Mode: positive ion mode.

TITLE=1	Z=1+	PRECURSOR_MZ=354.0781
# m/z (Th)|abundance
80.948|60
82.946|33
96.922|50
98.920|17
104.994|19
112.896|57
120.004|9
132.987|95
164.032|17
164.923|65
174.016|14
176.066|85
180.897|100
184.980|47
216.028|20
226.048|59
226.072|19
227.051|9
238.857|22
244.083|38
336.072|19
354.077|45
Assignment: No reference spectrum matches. No formula scored well. Mass differences fit C6H12O6 to 174.016. Retention time: 0.4 min.

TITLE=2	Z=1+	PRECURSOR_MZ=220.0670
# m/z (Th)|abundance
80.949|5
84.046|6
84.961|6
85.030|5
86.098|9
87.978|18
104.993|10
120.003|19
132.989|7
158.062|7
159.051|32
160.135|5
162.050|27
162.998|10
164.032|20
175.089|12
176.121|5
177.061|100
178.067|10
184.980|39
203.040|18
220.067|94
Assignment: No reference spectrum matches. No formula scored well. Mass differences fit NH3 to 203.040, HNCO to 177.061. Fragments with one fitting formula: 86.098 C5H12N+, 85.030 C4H5O2+, 84.046 C4H6NO+. Retention time: 0.4 min.

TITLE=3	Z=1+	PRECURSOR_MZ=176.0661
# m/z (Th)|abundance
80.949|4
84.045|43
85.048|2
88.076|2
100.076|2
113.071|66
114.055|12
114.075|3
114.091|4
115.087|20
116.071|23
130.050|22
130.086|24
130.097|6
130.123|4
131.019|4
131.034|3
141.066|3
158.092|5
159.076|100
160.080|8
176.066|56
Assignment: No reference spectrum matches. No formula scored well. Fragments with one fitting formula: 130.050 C5H8NO3+, 113.071 C5H9N2O+. Retention time: 0.5 min.

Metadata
Species: Homo sapiens
Mass spectrometer: Q Exactive
Preparation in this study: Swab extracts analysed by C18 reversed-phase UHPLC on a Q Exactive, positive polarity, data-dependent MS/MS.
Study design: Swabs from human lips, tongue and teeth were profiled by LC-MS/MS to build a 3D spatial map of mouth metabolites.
Method: C18 RP-UHPLC, Q Exactive, positive mode
Material: mouth swab
Project: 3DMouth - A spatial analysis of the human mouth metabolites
